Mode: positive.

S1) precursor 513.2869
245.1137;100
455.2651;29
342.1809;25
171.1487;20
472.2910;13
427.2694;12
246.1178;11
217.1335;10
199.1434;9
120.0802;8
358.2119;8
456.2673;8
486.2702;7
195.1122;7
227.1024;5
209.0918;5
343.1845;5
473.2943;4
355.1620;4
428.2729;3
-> Small ions: 171.1487 C9H19N2O+, 120.0802 C8H10N+. No formula scored well. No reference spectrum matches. It comes off at 290 s.

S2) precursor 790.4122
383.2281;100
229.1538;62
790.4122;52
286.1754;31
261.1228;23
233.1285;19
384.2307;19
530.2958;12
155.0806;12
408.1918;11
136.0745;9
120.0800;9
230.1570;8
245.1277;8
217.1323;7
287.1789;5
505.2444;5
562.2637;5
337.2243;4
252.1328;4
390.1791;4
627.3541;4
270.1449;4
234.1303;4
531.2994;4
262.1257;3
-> Likely CCC(C)C(NC(=O)C1CCCN1C(=O)CNC(=O)C1CCCN1C(=O)C(Cc1ccccc1)NC(=O)C1CCCN1C(=O)C(N)Cc1ccc(O)cc1)C(=O)O or a close isomer (C41H55N7O9, [M+H]+). Confidence 0.72. It comes off at 296 s.
Fragment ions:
790.4122 = C41H56N7O9+ (precursor)
562.2637 = C30H36N5O6+
530.2958 = C27H40N5O6+
383.2281 = C18H31N4O5+
261.1228 = C14H17N2O3+
252.1328 = C12H18N3O3+
245.1277 = C14H17N2O2+
229.1538 = C11H21N2O3+
217.1323 = C13H17N2O+
155.0806 = C7H11N2O2+
136.0745 = C8H10NO+
120.0800 = C8H10N+
Possible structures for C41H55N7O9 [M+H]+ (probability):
CCC(C)C(NC(=O)C1CCCN1C(=O)CNC(=O)C1CCCN1C(=O)C(Cc1ccccc1)NC(=O)C1CCCN1C(=O)C(N)Cc1ccc(O)cc1)C(=O)O 0.72
none of these 0.28

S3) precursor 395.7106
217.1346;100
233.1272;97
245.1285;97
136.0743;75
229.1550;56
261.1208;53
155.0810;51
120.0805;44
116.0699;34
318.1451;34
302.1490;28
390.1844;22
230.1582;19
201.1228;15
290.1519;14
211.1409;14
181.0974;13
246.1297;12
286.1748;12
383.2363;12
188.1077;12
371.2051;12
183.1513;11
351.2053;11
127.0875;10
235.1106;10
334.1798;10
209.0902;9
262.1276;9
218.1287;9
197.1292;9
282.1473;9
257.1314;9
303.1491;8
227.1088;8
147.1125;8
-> Small ions: 155.0810 C7H11N2O2+, 147.1125 C6H15N2O2+, 120.0805 C8H10N+, 116.0699 C5H10NO2+. Often a marker: 120.0805 (phenylalanine immonium); isomers are possible. No formula scored well. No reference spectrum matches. It comes off at 297 s.

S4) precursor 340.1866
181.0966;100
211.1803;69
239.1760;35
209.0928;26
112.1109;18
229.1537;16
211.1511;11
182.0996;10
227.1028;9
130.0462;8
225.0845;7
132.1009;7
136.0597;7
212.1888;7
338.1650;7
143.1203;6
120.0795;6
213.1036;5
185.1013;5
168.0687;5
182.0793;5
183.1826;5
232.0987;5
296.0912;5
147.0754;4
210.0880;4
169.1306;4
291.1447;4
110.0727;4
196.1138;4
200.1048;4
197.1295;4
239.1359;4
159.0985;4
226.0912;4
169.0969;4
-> Likely formula C16H25N3O5 ([M+H]+, ion C16H26N3O5+). Confidence 0.89. It comes off at 298 s.
Fragment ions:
229.1537 = C11H21N2O3+ (C5H5NO2 lost)
211.1803 = C12H23N2O+ (C4H3NO4 lost)
209.0928 = C13H11N3+•
181.0966 = C9H13N2O2+ (C7H13NO3 lost)
147.0754 = C5H11N2O3+ (C11H15NO2 lost)
136.0597 = C4H10NO4+
132.1009 = C6H14NO2+
120.0795 = C8H10N+
112.1109 = C7H14N+

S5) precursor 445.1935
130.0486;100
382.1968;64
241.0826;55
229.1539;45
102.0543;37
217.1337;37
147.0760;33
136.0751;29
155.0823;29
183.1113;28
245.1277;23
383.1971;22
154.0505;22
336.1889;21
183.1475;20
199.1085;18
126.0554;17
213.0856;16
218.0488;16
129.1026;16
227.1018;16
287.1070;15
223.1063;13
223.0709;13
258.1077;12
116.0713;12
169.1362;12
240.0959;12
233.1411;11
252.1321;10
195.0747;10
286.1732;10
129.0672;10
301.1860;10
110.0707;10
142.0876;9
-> Small ions: 147.0760 C5H11N2O3+, 136.0751 C8H10NO+, 130.0486 C5H8NO3+, 110.0707 C5H8N3+, 102.0543 C4H8NO2+. Often a marker: 136.0751 (tyrosine immonium); isomers are possible. No formula scored well. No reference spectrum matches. It comes off at 299 s.

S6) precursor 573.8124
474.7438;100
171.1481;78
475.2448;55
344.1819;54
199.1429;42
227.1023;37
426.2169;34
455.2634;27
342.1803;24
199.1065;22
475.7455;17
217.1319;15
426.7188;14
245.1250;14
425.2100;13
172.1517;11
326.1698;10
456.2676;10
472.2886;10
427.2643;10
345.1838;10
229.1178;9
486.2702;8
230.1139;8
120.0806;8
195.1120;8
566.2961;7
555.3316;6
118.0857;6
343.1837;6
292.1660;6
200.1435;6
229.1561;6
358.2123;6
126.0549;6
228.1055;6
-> Small ions: 126.0549 C6H8NO2+, 120.0806 C8H10N+, 118.0857 C5H12NO2+. No formula scored well. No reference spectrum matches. It comes off at 301 s.

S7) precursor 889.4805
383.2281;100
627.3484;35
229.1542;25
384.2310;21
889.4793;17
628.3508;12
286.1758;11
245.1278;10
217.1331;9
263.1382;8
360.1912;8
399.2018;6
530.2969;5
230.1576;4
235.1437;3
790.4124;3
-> Tentatively CCC(C)C(NC(=O)C1CCCN1C(=O)CNC(=O)C1CCCN1C(=O)C(Cc1ccccc1)NC(=O)C1CCCN1C(=O)C(Cc1ccc(O)cc1)NC(=O)C(N)C(C)C)C(=O)O or a related isomer (C46H64N8O10, [M+H]+). Class: Carboxylic acids and derivatives. Confidence 0.51. It comes off at 302 s.
Fragment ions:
889.4793 = C46H65N8O10+ (precursor)
263.1382 = C14H19N2O3+
245.1278 = C14H17N2O2+
229.1542 = C11H21N2O3+
217.1331 = C13H17N2O+
Possible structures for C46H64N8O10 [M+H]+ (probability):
CCC(C)C(NC(=O)C1CCCN1C(=O)CNC(=O)C1CCCN1C(=O)C(Cc1ccccc1)NC(=O)C1CCCN1C(=O)C(Cc1ccc(O)cc1)NC(=O)C(N)C(C)C)C(=O)O 0.38
none of these 0.62

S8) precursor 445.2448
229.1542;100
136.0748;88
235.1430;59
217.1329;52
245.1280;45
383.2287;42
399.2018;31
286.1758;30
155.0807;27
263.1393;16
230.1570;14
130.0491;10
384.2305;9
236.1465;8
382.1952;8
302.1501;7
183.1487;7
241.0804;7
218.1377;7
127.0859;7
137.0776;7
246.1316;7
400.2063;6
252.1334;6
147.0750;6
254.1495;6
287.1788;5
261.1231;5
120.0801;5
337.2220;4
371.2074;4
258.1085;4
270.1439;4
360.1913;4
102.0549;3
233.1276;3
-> Precursor loses C2H6O to 399.2018. Small ions: 155.0807 C7H11N2O2+, 130.0491 C5H8NO3+, 127.0859 C6H11N2O+. No formula scored well. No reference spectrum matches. It comes off at 303 s.

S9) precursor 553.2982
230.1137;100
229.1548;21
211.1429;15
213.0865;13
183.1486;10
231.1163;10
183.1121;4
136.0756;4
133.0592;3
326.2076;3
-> Ion formula probably C25H41N6O8+. Confidence 0.74. It comes off at 305 s.
Fragment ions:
211.1429 = C11H19N2O2+
183.1486 = C10H19N2O+
183.1121 = C9H15N2O2+

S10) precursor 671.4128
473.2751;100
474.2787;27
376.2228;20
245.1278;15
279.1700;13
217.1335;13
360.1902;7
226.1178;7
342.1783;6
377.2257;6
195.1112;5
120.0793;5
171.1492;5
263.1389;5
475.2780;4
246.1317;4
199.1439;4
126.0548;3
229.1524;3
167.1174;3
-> Tentatively CC(C)CC(NC(=O)C(Cc1ccccc1)NC(=O)C1CCCN1C(=O)C1CCCN1C(=O)C(NC(=O)C(N)C(C)C)C(C)C)C(=O)O or a related isomer (C35H54N6O7, [M+H]+). Class: Polypeptides. Confidence 0.58. It comes off at 307 s.
Fragment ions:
360.1902 = C19H26N3O4+
279.1700 = C15H23N2O3+
263.1389 = C14H19N2O3+
245.1278 = C14H17N2O2+
226.1178 = C10H16N3O3+
217.1335 = C13H17N2O+
195.1112 = C10H15N2O2+
171.1492 = C9H19N2O+
120.0793 = C8H10N+
Possible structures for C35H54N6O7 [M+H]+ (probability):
CC(C)CC(NC(=O)C(Cc1ccccc1)NC(=O)C1CCCN1C(=O)C1CCCN1C(=O)C(NC(=O)C(N)C(C)C)C(C)C)C(=O)O 0.58
CCC(C)C(NC(=O)C(Cc1ccccc1)NC(=O)C1CCCN1C(=O)C1CCCN1C(=O)C(NC(=O)C(N)C(C)C)C(C)C)C(=O)O (in silico) 0.05
none of these 0.37

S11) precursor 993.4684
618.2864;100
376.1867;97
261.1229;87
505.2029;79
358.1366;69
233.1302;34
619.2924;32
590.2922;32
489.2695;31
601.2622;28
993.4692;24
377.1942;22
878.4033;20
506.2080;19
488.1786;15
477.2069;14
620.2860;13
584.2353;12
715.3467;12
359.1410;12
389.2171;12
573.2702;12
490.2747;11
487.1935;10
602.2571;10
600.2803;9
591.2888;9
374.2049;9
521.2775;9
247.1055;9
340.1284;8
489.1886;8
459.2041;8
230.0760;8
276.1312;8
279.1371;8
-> Likely formula C47H64N10O14 ([M+H]+, ion C47H65N10O14+). Confidence 0.82. It comes off at 308 s.
Fragment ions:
993.4692 = C47H65N10O14+ (precursor)
374.2049 = C20H28N3O4+
279.1371 = C19H19O2+
276.1312 = C10H14N9O+
261.1229 = C14H17N2O3+
230.0760 = C8H12N3O5+

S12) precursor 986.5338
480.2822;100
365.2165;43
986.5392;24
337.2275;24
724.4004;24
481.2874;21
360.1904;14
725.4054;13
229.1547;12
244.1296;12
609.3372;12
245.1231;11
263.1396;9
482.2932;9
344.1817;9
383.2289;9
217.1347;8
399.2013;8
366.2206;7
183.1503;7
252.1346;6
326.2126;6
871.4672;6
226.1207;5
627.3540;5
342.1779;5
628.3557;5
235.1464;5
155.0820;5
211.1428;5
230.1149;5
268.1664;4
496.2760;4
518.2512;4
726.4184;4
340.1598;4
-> Tentatively CCC(C)C(NC(=O)C1CCCN1C(=O)CNC(=O)C1CCCN1C(=O)C(Cc1ccccc1)NC(=O)C1CCCN1C(=O)C(Cc1ccc(O)cc1)NC(=O)C(N)C(C)C)C(=O)N1CCCC1C(=O)O or a related isomer (C51H71N9O11, [M+H]+). Class: Carboxylic acids and derivatives. Confidence 0.51. It comes off at 309 s.
Fragment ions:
986.5392 = C51H72N9O11+ (precursor)
344.1817 = C16H22N7O2+
342.1779 = C15H20N9O+
326.2126 = C10H28N7O5+
245.1231 = C9H17N4O4+
244.1296 = C11H14N7+
235.1464 = C18H19+
229.1547 = C11H21N2O3+
226.1207 = C15H16NO+
211.1428 = C11H19N2O2+
Possible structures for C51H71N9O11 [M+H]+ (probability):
CCC(C)C(NC(=O)C1CCCN1C(=O)CNC(=O)C1CCCN1C(=O)C(Cc1ccccc1)NC(=O)C1CCCN1C(=O)C(Cc1ccc(O)cc1)NC(=O)C(N)C(C)C)C(=O)N1CCCC1C(=O)O 0.51
CC(C)CC(NC(=O)C1CCCN1C(=O)CNC(=O)C1CCCN1C(=O)C(Cc1ccccc1)NC(=O)C1CCCN1C(=O)C(Cc1ccc(O)cc1)NC(=O)C(N)C(C)C)C(=O)N1CCCC1C(=O)O (in silico) 0.03
none of these 0.46

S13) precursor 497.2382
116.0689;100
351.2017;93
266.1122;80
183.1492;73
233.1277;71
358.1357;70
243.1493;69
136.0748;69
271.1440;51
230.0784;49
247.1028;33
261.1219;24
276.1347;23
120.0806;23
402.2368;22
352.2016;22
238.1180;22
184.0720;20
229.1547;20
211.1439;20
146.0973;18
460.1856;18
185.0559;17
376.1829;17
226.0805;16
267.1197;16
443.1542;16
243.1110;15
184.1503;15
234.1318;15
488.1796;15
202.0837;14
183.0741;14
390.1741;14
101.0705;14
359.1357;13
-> Small ions: 120.0806 C8H10N+, 101.0705 C4H9N2O+. Often a marker: 120.0806 (phenylalanine immonium); isomers are possible. No formula scored well. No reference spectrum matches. It comes off at 309 s.

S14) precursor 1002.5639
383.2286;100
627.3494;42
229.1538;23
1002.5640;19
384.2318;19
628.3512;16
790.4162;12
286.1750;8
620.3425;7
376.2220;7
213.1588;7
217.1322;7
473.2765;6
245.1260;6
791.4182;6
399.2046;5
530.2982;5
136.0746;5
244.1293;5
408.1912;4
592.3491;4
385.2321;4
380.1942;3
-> Likely formula C52H75N9O11 ([M+H]+, ion C52H76N9O11+). Confidence 0.88. It comes off at 311 s.
Fragment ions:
1002.5640 = C52H76N9O11+ (precursor)
399.2046 = C26H27N2O2+
244.1293 = C11H14N7+
229.1538 = C11H21N2O3+
217.1322 = C13H17N2O+
213.1588 = C11H21N2O2+
136.0746 = C8H10NO+

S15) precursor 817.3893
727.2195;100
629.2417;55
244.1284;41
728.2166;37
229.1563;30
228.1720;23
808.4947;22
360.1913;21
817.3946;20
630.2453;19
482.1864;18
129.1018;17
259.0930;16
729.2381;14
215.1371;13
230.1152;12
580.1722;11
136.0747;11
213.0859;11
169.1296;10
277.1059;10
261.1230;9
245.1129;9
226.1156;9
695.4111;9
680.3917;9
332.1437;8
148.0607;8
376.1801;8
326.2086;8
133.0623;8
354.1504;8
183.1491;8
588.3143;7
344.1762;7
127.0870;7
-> Small ions: 129.1018 C6H13N2O+. No formula scored well. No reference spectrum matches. It comes off at 312 s.

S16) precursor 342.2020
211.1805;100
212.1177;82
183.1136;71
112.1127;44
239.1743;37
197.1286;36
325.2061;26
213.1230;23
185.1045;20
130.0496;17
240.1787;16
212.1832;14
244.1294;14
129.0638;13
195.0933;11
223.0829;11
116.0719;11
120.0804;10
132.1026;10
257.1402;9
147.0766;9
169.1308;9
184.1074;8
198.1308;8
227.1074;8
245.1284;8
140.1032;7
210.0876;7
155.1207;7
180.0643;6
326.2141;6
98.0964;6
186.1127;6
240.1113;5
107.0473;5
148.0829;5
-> Likely formula C16H27N3O5 ([M+H]+, ion C16H28N3O5+). Confidence 0.80. It comes off at 315 s.
Fragment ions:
245.1284 = C14H17N2O2+ (C2H11NO3 lost)
240.1113 = C14H14N3O+ (C2H14O4 lost)
239.1743 = C13H23N2O2+ (C3H5NO3 lost)
223.0829 = C11H13NO4+•
212.1177 = C13H14N3+ (C3H14O5 lost)
211.1805 = C12H23N2O+ (C4H5NO4 lost)
184.1074 = C8H14N3O2+ (C8H14O3 lost)
180.0643 = C9H10NO3+ (C7H18N2O2 lost)
147.0766 = C5H11N2O3+ (C11H17NO2 lost)
130.0496 = C5H8NO3+
120.0804 = C8H10N+
98.0964 = C6H12N+

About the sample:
Organism: Staphylococcus aureus
Acquired on: maXis
Sample: time: day 6; medium: BHI broth, anaerobic; strain: JE2; treatment: monoculture; material: culture supernatant; extract: methanol-water (4:1)
Dataset: C.acnes and S.aureus BHI coculture
